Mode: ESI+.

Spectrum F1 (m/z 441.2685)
(70.066,4.5) [C4H8N+]  (72.080,5.5) [C4H10N+]  (84.080,3.4) [C5H10N+]  (86.098,5.0) [C5H12N+]  (110.071,8.5) [C5H8N3+]  (116.072,4.4) [C5H10NO2+]  (128.106,8.0) [C7H14NO+]  (129.101,3.6) [C6H13N2O+]  (131.085,2.8) [C10H11+]  (136.074,10.1) [C8H10NO+]
(143.118,7.6) [C7H15N2O+]  (147.043,9.3) [C9H7O2+]  (171.112,2.6) [C8H15N2O2+]  (199.107,4.8) [C9H15N2O3+]  (204.096,2.8) [C7H14N3O4+]  (206.118,6.0) [C12H16NO2+]  (213.086,2.6) [C9H13N2O4+]  (213.123,4.1) [C10H17N2O3+]  (215.142,8.1) [C15H19O+]  (219.078,2.9)
(227.101,3.8) [C10H15N2O4+]  (228.098,3.3) [C9H14N3O4+]  (229.156,3.7)  (239.114,2.5) [C10H15N4O3+]  (249.095,3.1)  (269.149,12.8) [C13H21N2O4+ loss of C8H16N2O2]  (270.154,3.5)  (277.197,3.0) [C14H29O5+ loss of C7H8N4O]  (286.173,3.8) [C13H24N3O4+ loss of C8H13NO2]  (292.160,3.4)
(299.118,3.1)  (309.077,7.4)  (356.147,3.3)  (397.279,2.7) [C20H37N4O4+ loss of CO2]  (425.165,4.7)  (441.270,100.0) [C21H37N4O6+ precursor]
Annotation: Best ion formula, uncertain: C21H37N4O6+. Another ion of the same compound would help confirm this. (p = 0.57). RT 158 s.

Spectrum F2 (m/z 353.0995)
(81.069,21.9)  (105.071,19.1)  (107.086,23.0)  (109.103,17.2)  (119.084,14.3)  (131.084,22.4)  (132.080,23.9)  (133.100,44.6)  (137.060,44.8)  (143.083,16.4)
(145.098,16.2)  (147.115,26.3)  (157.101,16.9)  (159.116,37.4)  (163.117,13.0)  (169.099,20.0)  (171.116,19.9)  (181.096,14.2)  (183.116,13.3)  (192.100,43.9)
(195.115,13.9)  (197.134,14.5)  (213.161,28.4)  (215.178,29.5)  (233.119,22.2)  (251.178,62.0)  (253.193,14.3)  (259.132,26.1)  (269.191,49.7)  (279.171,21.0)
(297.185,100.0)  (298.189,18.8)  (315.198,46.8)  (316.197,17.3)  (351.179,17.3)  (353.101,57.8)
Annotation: Composition C18H18NaO6+; not identified further. Another ion of the same compound would help confirm this. RT 230 s.

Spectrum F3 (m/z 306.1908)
(128.048,13.1) [C9H6N+ loss of C5H22O6]  (132.065,5.3) [C5H10NO3+ loss of C9H18O3]  (146.059,100.0) [C9H8NO+ loss of C5H20O5]  (147.061,7.6)  (159.090,4.7)  (174.053,8.1)  (184.006,23.4)  (186.024,14.4)  (188.070,8.4)  (192.064,4.5)
(202.017,16.2)  (204.034,6.4)  (210.148,25.8) [C12H20NO2+ loss of C2H8O4]  (220.028,16.4)  (222.043,6.6)  (228.158,32.0) [C12H22NO3+ loss of C2H6O3]  (229.164,4.2)  (230.012,27.4)  (238.038,10.3)  (246.168,16.5) [C12H24NO4+ loss of C2H4O2]
(248.022,22.2)  (252.156,7.9)  (266.033,21.3)
Annotation: C14H28NO6+; most likely C14H27NO6 as [M+H]+. No structure assigned. This scan alone may not settle the call. (p = 0.90). RT 171 s.

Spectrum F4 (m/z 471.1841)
(195.062,40.0) [C8H12NaO4+]  (196.065,4.3)  (213.072,27.1) [C8H14NaO5+]  (228.047,5.6)  (281.099,79.5)  (282.102,9.9)  (299.110,50.2)  (300.113,6.7)  (301.153,5.9)  (367.137,38.3)
(368.139,6.0)  (385.147,30.6)  (386.150,6.2)  (471.183,100.0) [C20H32NaO11+ precursor]
Annotation: [M+Na]+ of C20H32O11, probably CC(O)CC(=O)OC(C)CC(=O)OC(C)CC(=O)OC(C)CC(=O)OC(C)CC(=O)O. (p = 0.76). RT 278 s.
Structure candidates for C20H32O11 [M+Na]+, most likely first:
  CC(O)CC(=O)OC(C)CC(=O)OC(C)CC(=O)OC(C)CC(=O)OC(C)CC(=O)O 76%
  none of these 24%

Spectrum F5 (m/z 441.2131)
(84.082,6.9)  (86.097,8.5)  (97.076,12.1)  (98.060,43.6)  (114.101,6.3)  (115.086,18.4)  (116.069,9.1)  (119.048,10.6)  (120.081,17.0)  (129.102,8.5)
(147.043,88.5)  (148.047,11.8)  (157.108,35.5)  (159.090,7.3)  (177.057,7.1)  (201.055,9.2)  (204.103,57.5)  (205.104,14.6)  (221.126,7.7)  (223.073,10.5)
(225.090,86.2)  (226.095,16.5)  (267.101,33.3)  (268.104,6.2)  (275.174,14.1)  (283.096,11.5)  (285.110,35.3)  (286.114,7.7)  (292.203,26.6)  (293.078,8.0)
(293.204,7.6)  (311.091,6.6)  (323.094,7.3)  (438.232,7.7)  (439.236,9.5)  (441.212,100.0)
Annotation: Small ions: 120.081 C8H10N+, 116.069 C5H10NO2+, 115.086 C5H11N2O+, 97.076 C5H9N2+, 86.097 C5H12N+, 84.082 C5H10N+. Candidate ion formulas, none certain: C23H29N4O5+, score 0.11. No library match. RT 211 s.

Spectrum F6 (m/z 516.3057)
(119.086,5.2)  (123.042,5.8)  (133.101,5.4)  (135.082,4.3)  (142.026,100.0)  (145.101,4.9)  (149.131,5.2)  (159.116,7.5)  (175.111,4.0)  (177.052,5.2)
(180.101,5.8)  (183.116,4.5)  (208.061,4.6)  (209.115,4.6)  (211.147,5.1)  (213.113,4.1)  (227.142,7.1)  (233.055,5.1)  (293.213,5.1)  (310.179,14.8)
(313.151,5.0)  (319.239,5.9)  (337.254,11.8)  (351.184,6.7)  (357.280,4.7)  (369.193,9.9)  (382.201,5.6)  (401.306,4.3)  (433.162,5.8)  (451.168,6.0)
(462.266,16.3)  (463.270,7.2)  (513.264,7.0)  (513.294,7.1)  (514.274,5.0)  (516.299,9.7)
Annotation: Small ions: 133.101 C10H13+, 119.086 C9H11+. No confident formula. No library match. RT 276 s.

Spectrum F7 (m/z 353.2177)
(84.080,24.5) [C5H10N+]  (110.070,13.0) [C5H8N3+]  (120.082,6.1) [C8H10N+]  (123.078,6.7)  (129.102,8.2) [C6H13N2O+]  (130.064,6.5) [C9H8N+]  (130.085,24.8) [C6H12NO2+]  (134.097,5.7) [C9H12N+]  (146.059,8.5) [C9H8NO+]  (147.114,5.4) [C6H15N2O2+]
(150.052,8.6) [C3H8N3O4+]  (153.103,6.1) [C8H13N2O+]  (158.098,5.6) [C11H12N+ loss of C6H17N3O4]  (162.052,18.4) [C4H8N3O4+ loss of C13H21N]  (165.100,100.0) [C9H13N2O+ loss of C8H16N2O3]  (166.105,8.9)  (175.086,5.9) [C10H11N2O+ loss of C7H18N2O3]  (175.114,5.5)  (178.050,6.0) [C9H8NO3+ loss of C8H21N3O]  (179.032,10.3)
(180.063,5.9)  (186.070,5.4)  (187.142,18.3) [C9H19N2O2+ loss of C8H10N2O2]  (189.104,9.1)  (192.101,7.2) [C11H14NO2+ loss of C6H15N3O2]  (206.123,7.7)  (231.147,14.3) [C14H19N2O+ loss of C3H10N2O3]  (248.175,39.9) [C14H22N3O+ loss of C3H7NO3]  (249.160,15.9) [C14H21N2O2+ loss of C3H8N2O2]  (290.185,7.7) [C16H24N3O2+ loss of CH5NO2]
(292.203,7.1) [C16H26N3O2+ loss of CH3NO2]  (294.181,24.7) [C15H24N3O3+ loss of C2H5NO]  (336.189,65.3) [C17H26N3O4+ loss of NH3]  (337.195,16.1)  (351.180,6.9)  (353.215,24.0) [C17H29N4O4+ precursor]
Annotation: Best ion formula, uncertain: C17H29N4O4+. This scan alone may not settle the call. (p = 0.78). RT 151 s.

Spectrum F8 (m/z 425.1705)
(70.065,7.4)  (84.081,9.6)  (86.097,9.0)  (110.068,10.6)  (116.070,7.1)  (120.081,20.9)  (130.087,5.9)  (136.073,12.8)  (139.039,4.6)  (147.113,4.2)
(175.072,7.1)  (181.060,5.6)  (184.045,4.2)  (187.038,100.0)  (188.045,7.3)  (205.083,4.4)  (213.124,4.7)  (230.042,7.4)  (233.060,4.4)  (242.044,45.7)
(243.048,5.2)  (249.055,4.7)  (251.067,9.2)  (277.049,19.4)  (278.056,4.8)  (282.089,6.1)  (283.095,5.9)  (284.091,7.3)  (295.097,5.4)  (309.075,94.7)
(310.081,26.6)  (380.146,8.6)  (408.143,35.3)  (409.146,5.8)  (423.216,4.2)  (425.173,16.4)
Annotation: Neutral losses: NH3 to 408.143. Candidate ion formulas, none certain: C23H25N2O6+, score 0.63; C15H29N4O8S+, score 0.24. If right, neutral C23H24N2O6, [M+H]+. If C23H25N2O6+: peaks explained: 408.143 C23H22NO6+, 380.146 C22H22NO5+, 309.075 C18H13O5+, 295.097 C18H15O4+, 284.091 C16H14NO4+, 283.095 C17H15O4+, 282.089 C20H12NO+, 277.049 C17H9O4+, 249.055 C16H9O3+, 242.044 C13H8NO4+, 233.060 C16H9O2+, 230.042 C12H8NO4+, 205.083 C12H13O3+, 187.038 C11H7O3+, 181.060 C8H9N2O3+, 175.072 C6H11N2O4+, 147.113 C6H15N2O2+, 139.039 C7H7O3+, 136.073 C8H10NO+, 130.087 C6H12NO2+, 120.081 C8H10N+, 116.070 C5H10NO2+, 86.097 C5H12N+, 84.081 C5H10N+, 70.065 C4H8N+. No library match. RT 184 s.

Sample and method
Sample origin: Mus musculus
Acquired on: maXis
Preparation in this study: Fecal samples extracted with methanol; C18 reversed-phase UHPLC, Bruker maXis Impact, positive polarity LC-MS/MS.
Extract: methanol
Method: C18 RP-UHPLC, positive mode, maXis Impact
Material: feces
Project: SEED Mouse Fecal
Tags: mouse, fecal, SEED
